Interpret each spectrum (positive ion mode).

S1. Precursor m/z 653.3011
422.2454	6
423.2605	3
466.2359	6
503.2465	5
521.2924	3
549.2853	7
550.2916	4
565.2765	4	C34H37N4O4+ (C3H4O3 lost)
566.2842	8
567.2899	7
575.2542	6
593.2753	4	C35H37N4O5+ (C2H4O2 lost)
594.2799	4
620.4123	6
620.9103	4
635.2831	3	C37H39N4O6+ (H2O lost)
636.2853	4
653.2957	100	precursor
Annotation: Likely formula C37H40N4O7 ([M+H]+, ion C37H41N4O7+). A better scan would help confirm this. Estimated probability 0.71. Elutes at 9.6 min.

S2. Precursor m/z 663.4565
125.9370	9
226.9504	13
362.9296	17
383.1431	16	C22H24O4P+
384.1459	11
409.1954	11	C25H30O3P+
430.9141	14
439.2063	63	C26H32O4P+
440.2054	18
493.4545	10
495.2662	90	C30H40O4P+
496.2626	22
497.2643	11
551.3249	11	C34H48O4P+
553.3298	9
607.3947	42	C38H56O4P+ (C4H8 lost)
661.4472	20
663.4513	100
Annotation: Likely formula C42H63O4P ([M+H]+, ion C42H64O4P+). Estimated probability 0.72. Elutes at 11.9 min.
Ranked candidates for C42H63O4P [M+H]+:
Tris(2,4-di-tert-butylphenyl)phosphate, CC(C)(C)c1ccc(OP(=O)(Oc2ccc(C(C)(C)C)cc2C(C)(C)C)Oc2ccc(C(C)(C)C)cc2C(C)(C)C)c(C(C)(C)C)c1: 0.22
CC(C)(C)c1cc(OP(=O)(Oc2ccc(C(C)(C)C)cc2C(C)(C)C)Oc2ccc(C(C)(C)C)cc2C(C)(C)C)cc(C(C)(C)C)c1: 0.04
none of these: 0.74

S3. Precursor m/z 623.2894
135.1123	3	C5H15N2O2+
390.2455	2	C26H32NO2+
449.2315	4
463.2117	5
464.2064	3
477.2237	7
479.2464	2
485.2272	3
521.2341	3
536.2487	3
550.2566	27	C35H36NO5+ (CH3N3O lost)
551.2632	13	C33H35N4O4+ (C3H4O2 lost)
552.2642	3
559.2303	2	C34H31N4O4+ (C2H8O2 lost)
595.2545	6	C34H35N4O6+ (C2H4 lost)
605.2866	2
620.4252	3
623.2886	100	precursor
Annotation: Likely formula C36H38N4O6 ([M+H]+, ion C36H39N4O6+). Class: Tetrapyrroles and derivatives. A better scan would help confirm this. Estimated probability 0.87. Elutes at 9.3 min.

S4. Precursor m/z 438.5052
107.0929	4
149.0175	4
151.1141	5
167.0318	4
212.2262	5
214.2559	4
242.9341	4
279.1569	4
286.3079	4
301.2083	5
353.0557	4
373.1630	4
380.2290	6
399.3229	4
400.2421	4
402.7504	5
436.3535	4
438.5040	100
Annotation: Tentative composition C30H64N+. A better scan would help confirm this. Elutes at 10.6 min.

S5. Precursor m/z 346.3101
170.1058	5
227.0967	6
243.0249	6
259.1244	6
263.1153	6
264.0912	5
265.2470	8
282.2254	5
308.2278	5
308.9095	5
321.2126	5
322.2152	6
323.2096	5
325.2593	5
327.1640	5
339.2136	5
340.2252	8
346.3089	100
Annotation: Tentative composition C23H40NO+. A better scan would help confirm this. Elutes at 8.9 min.

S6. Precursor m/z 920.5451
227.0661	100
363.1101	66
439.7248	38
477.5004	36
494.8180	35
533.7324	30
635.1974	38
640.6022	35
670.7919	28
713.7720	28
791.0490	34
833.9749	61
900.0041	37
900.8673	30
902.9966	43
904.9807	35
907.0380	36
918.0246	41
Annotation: Tentative composition C47H85O13P2+. The selected precursor is its M+1 isotope peak. Elutes at 11.6 min.

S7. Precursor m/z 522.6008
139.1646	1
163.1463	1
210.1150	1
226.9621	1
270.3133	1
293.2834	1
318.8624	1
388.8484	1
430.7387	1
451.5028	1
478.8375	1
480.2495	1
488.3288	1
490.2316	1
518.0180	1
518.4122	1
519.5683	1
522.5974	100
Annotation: Tentative composition C36H76N+. A better scan would help confirm this. Elutes at 9.9 min.

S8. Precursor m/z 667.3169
449.2219	5
452.2229	8
465.2297	8
503.2378	11
504.2492	5
521.2909	8
522.3026	12	C35H40NO3+
538.2560	5
549.2803	18
550.2900	13
565.2784	5	C34H37N4O4+
566.2886	16
567.2944	6
593.2748	13	C35H37N4O5+ (C3H6O2 lost)
594.2783	7	C37H40NO6+ (CH3N3O lost)
601.4199	5
650.2999	6
667.3110	100	precursor
Annotation: Likely formula C38H42N4O7 ([M+H]+, ion C38H43N4O7+). A better scan would help confirm this. Estimated probability 0.87. Elutes at 9.9 min.
Ranked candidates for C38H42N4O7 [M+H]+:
C=Cc1c(C)c2cc3nc(c4c5nc(cc6[nH]c(cc1[nH]2)c(C)c6CC)C(C)=C5C(=O)OC4(O)C(=O)OCC)C(CCC(=O)OCC)C3C: 0.36
COC(=O)CCC1=C(C)C2=NC1=CC1=NC(=Cc3[nH]c(c(=C(C)O)c3C)=CC3=NC(=C2)C(CCC(=O)OC)=C3C)C(C)=C1CCC(=O)OC: 0.05
CCOC(=O)CC(O)=c1c(C)c2[nH]c1=CC1=NC(=CC3=NC(=CC4=NC(=C2)C(C)=C4CCC(=O)OC)C(CCC(=O)OC)=C3C)C(C)=C1C: 0.03
none of these: 0.56

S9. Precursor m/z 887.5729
226.9561	7
362.9274	7
413.2647	11
493.4158	8
494.5627	12
495.2968	27
495.5643	10
531.2318	7	C34H31N2O4+
549.2500	14	C33H33N4O4+
550.2487	15
577.2504	6	C34H33N4O5+
591.2589	18	C35H35N4O5+
592.2679	7	C37H38NO6+
593.2673	7	C36H37N2O6+
608.2628	17
609.2698	54	C35H37N4O6+
610.2721	21
887.5683	100	precursor
Annotation: Tentative composition C55H75N4O6+. Estimated probability 0.58. Elutes at 10.1 min.
Ranked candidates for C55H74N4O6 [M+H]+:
Bacteriochlorophyll B, CC=C1c2cc3[nH]c4c(c3C)C(=O)C(C(=O)OC)c4c3nc(cc4[nH]c(cc(n2)C1C)c(C(C)=O)c4C)C(C)C3CCC(=O)OCC=C(C)CCCC(C)CCCC(C)CCCC(C)C: 0.19
C=Cc1c2[nH]c(c1C)C=C1NC(=C3c4[nH]c(c(C)c4C(=O)C3C(=O)OC)C=c3[nH]c(c(C=O)c3CC)=C2)C(CCC(=O)OCC=C(C)CCCC(C)CCCC(C)CCCC(C)C)C1C: 0.06
none of these: 0.75

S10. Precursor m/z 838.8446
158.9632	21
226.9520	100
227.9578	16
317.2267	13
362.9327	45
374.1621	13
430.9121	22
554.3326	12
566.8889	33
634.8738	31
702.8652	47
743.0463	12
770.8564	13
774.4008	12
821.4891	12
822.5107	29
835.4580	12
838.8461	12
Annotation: Likely salt cluster ion: C12H8O20F6Na11+. A better scan would help confirm this. Estimated probability 0.91. Elutes at 10.8 min.

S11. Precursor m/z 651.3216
335.1064	7
486.2078	6
504.2479	6
515.2510	13	C31H35N2O5+
521.2592	11
522.2594	8
549.2515	24	C33H33N4O4+
550.2592	13	C35H36NO5+
551.2585	9
559.2365	8
560.2353	19
605.2742	11	C36H37N4O5+ (C2H6O lost)
606.2753	6
639.7825	16
640.7714	6
647.4507	6
649.4705	6
651.3185	100	precursor
Annotation: Likely formula C38H42N4O6 ([M+H]+, ion C38H43N4O6+). A better scan would help confirm this. Estimated probability 0.83. Elutes at 9.3 min.

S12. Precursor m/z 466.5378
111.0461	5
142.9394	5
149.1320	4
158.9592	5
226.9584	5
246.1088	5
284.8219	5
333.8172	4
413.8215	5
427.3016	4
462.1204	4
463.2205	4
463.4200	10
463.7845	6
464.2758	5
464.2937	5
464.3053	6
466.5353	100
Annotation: Tentative composition C32H68N+. A better scan would help confirm this. Elutes at 11.1 min.

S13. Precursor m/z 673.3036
226.9488	5
458.3247	6
483.2035	6
494.5689	6
551.7198	6
555.2258	7
572.8273	6
584.2731	6
599.2617	23
600.2741	13	C37H39NNaO5+ (CH3N3O lost)
601.2729	7
627.2552	20	C36H36N4NaO5+ (C2H6O lost)
627.2908	13	C37H40N4NaO4+ (CH2O2 lost)
655.2863	9	C38H40N4NaO5+ (H2O lost)
656.2922	15
670.5958	8
671.3943	9
673.3007	100	precursor
Annotation: Likely formula C38H42N4O6 ([M+Na]+, ion C38H42N4NaO6+). A better scan would help confirm this. Estimated probability 0.80. Elutes at 10.0 min.

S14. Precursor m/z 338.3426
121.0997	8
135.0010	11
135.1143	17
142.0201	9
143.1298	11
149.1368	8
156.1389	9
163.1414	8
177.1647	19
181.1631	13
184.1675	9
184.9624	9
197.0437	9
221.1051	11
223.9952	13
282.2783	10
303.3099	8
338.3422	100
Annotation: The ion is C22H44NO+. A better scan would help confirm this. Elutes at 10.1 min.

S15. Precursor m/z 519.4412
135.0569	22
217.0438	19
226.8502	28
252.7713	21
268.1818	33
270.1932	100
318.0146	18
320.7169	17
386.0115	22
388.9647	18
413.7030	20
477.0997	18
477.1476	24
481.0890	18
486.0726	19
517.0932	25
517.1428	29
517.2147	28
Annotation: Tentative composition C33H59O4+. This ion alone may not settle the call. Elutes at 11.0 min.

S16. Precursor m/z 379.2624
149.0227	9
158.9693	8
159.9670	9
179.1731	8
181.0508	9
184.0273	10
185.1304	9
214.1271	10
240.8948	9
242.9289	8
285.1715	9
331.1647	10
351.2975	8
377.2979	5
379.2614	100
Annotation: Tentative composition C24H36NaO2+. This ion alone may not settle the call. Elutes at 9.7 min.

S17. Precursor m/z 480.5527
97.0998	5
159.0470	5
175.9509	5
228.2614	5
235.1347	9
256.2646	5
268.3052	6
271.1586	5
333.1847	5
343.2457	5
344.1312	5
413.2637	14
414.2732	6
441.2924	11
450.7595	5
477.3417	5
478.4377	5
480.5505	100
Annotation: Tentative composition C33H70N+. A better scan would help confirm this. Elutes at 10.5 min.

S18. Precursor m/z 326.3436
97.0663	2	C6H9O+
102.0844	3
145.1414	3
148.1200	2
149.1366	2
238.8415	2
246.8895	2
256.2614	27	C16H34NO+ (C5H10 lost)
257.2719	5
258.2656	3
269.2739	3
281.0754	4
285.1339	2
285.2851	3
288.3184	3
309.3123	3	C21H41O+ (NH3 lost)
324.3508	2
326.3413	100	precursor
Annotation: [M+H]+ of C21H43NO; a weak lead is amylamine-C16:0, CCCCCCCCCCCCCCCC(=O)NCCCCC or something close to it. Estimated probability 0.65. Elutes at 9.7 min.

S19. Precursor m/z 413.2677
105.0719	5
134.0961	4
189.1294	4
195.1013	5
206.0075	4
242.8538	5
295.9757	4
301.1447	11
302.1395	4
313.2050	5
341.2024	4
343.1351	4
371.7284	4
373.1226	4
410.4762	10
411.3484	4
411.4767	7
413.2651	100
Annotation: Tentative composition C24H38NaO4+. A better scan would help confirm this. Elutes at 10.0 min.

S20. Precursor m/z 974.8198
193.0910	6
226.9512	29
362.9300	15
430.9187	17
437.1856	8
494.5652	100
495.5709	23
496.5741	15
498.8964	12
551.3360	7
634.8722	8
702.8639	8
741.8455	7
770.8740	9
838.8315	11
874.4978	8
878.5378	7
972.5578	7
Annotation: Tentative composition C63H108NO6+. Elutes at 11.5 min.

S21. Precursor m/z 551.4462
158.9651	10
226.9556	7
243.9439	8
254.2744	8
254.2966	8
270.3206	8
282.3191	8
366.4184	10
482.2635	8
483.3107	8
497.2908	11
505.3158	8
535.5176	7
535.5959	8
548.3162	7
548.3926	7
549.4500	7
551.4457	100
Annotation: Tentative composition C32H64KO4+. This ion alone may not settle the call. Elutes at 11.8 min.

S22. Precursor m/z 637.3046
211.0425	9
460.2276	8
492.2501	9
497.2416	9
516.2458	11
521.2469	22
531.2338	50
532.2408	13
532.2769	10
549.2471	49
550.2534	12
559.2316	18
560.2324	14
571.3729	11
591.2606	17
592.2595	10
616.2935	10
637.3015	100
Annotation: Tentative composition C33H51O8P2+. A better scan would help confirm this. Elutes at 9.0 min.

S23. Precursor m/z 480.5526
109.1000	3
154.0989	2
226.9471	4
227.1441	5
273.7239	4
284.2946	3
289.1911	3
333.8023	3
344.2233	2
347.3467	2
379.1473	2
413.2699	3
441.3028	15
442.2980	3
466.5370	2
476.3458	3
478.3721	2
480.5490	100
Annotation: Tentative composition C33H70N+. A better scan would help confirm this. Elutes at 11.1 min.

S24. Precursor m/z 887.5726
152.0968	7
213.1289	8	C15H17O+
226.9535	9
443.1353	7
494.5632	24
496.5680	7
503.2460	8
531.2376	15	C33H31N4O3+
548.2467	8	C35H34NO5+
549.2460	24	C33H33N4O4+
550.2510	12
591.2584	29	C35H35N4O5+
592.2610	19
608.2612	30
609.2689	81	C35H37N4O6+
610.2717	34
611.2812	9	C35H39N4O6+
887.5617	100	precursor
Annotation: Tentative composition C55H75N4O6+. Estimated probability 0.58. Elutes at 10.7 min.
Ranked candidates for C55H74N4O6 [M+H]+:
Bacteriochlorophyll B, CC=C1c2cc3[nH]c4c(c3C)C(=O)C(C(=O)OC)c4c3nc(cc4[nH]c(cc(n2)C1C)c(C(C)=O)c4C)C(C)C3CCC(=O)OCC=C(C)CCCC(C)CCCC(C)CCCC(C)C: 0.15
C=Cc1c2[nH]c(c1C)C=C1NC(=C3c4[nH]c(c(C)c4C(=O)C3C(=O)OC)C=c3[nH]c(c(C=O)c3CC)=C2)C(CCC(=O)OCC=C(C)CCCC(C)CCCC(C)CCCC(C)C)C1C: 0.06
C=Cc1c(=CO)c2cc3nc(c4c5nc(cc6[nH]c(cc1[nH]2)c(C)c6CC)=C(C)C5=C(O)C4C(=O)OC)C(CCC(=O)OCC=C(C)CCCC(C)CCCC(C)CCCC(C)C)C3C: 0.04
none of these: 0.75

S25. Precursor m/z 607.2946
321.2106	1
322.2098	2	C17H28N3O3+
327.2277	15
328.2316	3
339.2171	2
447.2198	1
460.2236	2
461.2299	2
462.2447	2	C32H32NO2+
504.2245	1	C32H30N3O3+
533.2555	14	C33H33N4O3+ (C3H6O2 lost)
534.2591	5
535.2686	5	C33H35N4O3+ (C3H4O2 lost)
536.2777	6	C35H38NO4+ (CHN3O lost)
550.2550	2	C35H36NO5+ (CH3N3 lost)
604.4074	1
605.4279	1
607.2913	100	precursor
Annotation: Tentative composition C36H39N4O5+. This ion alone may not settle the call. Estimated probability 0.55. Elutes at 9.0 min.

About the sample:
Sample origin: Cyanobacteria
Mass spectrometer: maXis
Preparation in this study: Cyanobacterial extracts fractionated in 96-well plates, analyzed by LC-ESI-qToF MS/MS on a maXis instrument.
Method: LC-ESI-qToF MS/MS, maXis
Data set: Cyanobacteria
